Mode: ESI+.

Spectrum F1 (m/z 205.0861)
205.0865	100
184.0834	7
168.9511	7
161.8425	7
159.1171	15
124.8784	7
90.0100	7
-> Tentative composition C12H13O3+. A better scan would help confirm this. tR 17.9 min.

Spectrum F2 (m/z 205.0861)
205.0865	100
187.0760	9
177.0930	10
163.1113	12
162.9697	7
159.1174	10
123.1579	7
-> Tentative composition C12H13O3+. A better scan would help confirm this. tR 17.7 min.

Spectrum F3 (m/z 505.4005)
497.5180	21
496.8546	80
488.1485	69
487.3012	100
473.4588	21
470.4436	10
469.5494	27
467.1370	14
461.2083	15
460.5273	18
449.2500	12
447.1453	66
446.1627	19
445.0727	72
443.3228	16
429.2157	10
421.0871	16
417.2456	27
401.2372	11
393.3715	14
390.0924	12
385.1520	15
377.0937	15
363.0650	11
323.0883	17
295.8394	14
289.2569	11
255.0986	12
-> Tentative composition C30H53N2O4+. A better scan would help confirm this. Much of the strong signal is not assigned to this ion. tR 17.6 min.

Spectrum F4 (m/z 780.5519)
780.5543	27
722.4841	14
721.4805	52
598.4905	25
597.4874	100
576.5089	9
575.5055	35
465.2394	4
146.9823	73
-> A weak lead: PC 34:2, C42H80NO8P, [M+Na]+. Estimated probability 0.60. tR 18.8 min.
Peak formulas, by exact mass: m/z 146.9823 C2H5NaO4P+ | m/z 465.2394 C23H39NaO6P+ | m/z 721.4805 C39H71NaO8P+ | m/z 780.5543 C42H80NNaO8P+ (precursor)

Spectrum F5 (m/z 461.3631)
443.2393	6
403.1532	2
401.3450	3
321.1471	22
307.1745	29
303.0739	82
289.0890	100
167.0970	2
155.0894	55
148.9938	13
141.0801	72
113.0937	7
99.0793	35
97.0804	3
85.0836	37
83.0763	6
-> Composition C29H49O4+; not identified further. A better scan would help confirm this. Much of the strong signal is not assigned to this ion. tR 17.7 min.

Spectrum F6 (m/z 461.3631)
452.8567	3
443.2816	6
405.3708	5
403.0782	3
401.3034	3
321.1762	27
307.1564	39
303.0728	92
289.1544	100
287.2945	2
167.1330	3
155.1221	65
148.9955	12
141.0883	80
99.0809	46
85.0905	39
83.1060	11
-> Tentative composition C29H49O4+. A better scan would help confirm this. Much of the strong signal is not assigned to this ion. tR 18.5 min.

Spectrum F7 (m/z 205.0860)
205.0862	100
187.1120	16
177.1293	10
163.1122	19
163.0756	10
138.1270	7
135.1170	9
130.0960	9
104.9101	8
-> Tentative composition C12H13O3+. A better scan would help confirm this. tR 19.0 min.

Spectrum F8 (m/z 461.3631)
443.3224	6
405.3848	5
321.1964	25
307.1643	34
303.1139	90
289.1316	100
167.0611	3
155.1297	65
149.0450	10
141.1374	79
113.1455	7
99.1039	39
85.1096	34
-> Composition C29H49O4+; not identified further. A better scan would help confirm this. Much of the strong signal is not assigned to this ion. tR 18.1 min.

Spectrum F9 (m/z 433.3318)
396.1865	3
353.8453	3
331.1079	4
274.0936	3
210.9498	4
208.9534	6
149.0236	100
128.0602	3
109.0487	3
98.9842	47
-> Tentative composition C27H45O4+. Estimated probability 0.58. tR 17.8 min.
Chance of each structure for C27H44O4 [M+H]+: 2-O-decyl 1-O-nonyl benzene-1,2-dicarboxylate, CCCCCCCCCCOC(=O)c1ccccc1C(=O)OCCCCCCCCC (0.16) | none of these (0.84)
Peak formulas, by exact mass: m/z 149.0236 C8H5O3+

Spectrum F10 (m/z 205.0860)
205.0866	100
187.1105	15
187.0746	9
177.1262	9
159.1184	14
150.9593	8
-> Tentative composition C12H13O3+. A better scan would help confirm this. tR 18.8 min.

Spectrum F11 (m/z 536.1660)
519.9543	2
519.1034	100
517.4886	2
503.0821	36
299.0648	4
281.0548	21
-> Likely siloxane background ion. A better scan would help confirm this. Estimated probability 0.93. tR 18.8 min.

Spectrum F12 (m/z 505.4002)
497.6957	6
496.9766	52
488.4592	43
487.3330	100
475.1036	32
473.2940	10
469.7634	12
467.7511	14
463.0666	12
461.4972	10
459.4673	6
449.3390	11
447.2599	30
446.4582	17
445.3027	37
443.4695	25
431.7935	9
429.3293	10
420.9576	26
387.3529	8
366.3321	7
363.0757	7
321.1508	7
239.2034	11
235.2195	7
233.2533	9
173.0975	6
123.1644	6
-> Tentative composition C30H53N2O4+. A better scan would help confirm this. Much of the strong signal is not assigned to this ion. tR 18.9 min.

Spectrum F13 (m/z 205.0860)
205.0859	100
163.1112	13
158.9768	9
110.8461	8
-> Tentative composition C12H13O3+. tR 18.2 min.

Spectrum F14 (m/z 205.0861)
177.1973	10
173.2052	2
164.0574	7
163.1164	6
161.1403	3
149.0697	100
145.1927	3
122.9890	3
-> Tentative composition C12H13O3+. A better scan would help confirm this. Much of the strong signal is not assigned to this ion. tR 17.9 min.

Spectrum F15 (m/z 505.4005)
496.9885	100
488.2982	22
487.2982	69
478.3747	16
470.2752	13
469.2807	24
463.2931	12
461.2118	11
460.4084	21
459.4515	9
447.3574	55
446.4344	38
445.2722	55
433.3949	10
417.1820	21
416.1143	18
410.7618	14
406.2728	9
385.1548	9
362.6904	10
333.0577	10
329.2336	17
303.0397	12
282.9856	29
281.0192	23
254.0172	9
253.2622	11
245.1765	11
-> Tentative composition C30H53N2O4+. A better scan would help confirm this. Much of the strong signal is not assigned to this ion. tR 18.7 min.

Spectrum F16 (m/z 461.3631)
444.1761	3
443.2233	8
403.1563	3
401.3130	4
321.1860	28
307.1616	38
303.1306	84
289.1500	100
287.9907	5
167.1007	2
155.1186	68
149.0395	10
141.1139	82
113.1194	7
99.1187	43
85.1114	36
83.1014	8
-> Composition C29H49O4+; not identified further. A better scan would help confirm this. Much of the strong signal is not assigned to this ion. tR 19.0 min.

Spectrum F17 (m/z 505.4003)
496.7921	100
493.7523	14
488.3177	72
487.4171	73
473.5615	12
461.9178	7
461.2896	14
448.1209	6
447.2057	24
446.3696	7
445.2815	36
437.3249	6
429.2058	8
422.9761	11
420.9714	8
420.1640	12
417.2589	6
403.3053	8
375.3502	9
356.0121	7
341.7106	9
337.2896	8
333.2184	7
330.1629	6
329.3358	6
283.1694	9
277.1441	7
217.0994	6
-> Tentative composition C30H53N2O4+. A better scan would help confirm this. Much of the strong signal is not assigned to this ion. tR 18.0 min.

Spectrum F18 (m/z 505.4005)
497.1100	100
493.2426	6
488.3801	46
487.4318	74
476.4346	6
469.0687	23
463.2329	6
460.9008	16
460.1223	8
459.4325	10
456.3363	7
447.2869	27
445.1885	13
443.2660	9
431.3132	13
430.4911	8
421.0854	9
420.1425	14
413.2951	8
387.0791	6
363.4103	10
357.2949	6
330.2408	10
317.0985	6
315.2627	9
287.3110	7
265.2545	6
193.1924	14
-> Tentative composition C30H53N2O4+. A better scan would help confirm this. tR 18.4 min.

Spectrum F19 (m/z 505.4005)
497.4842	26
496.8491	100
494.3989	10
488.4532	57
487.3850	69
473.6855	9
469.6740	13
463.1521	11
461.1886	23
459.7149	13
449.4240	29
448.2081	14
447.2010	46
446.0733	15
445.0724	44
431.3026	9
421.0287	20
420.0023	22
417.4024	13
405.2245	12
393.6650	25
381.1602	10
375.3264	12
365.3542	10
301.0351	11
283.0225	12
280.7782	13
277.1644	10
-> Tentative composition C30H53N2O4+. A better scan would help confirm this. Much of the strong signal is not assigned to this ion. tR 17.8 min.

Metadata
Organism or sample type: Homo sapiens
Mass spectrometer: LTQ Velos ETD
Preparation in this study: Modified Folch (MPLEx) extraction of 200 µL CSF; lipids reconstituted in methanol, CSH C18 UPLC, Velos-ETD Orbitrap, positive mode, HCD and CID fragmentation.
Method: lipidomics LC-MS/MS positive mode
Material: cerebrospinal fluid
Clinical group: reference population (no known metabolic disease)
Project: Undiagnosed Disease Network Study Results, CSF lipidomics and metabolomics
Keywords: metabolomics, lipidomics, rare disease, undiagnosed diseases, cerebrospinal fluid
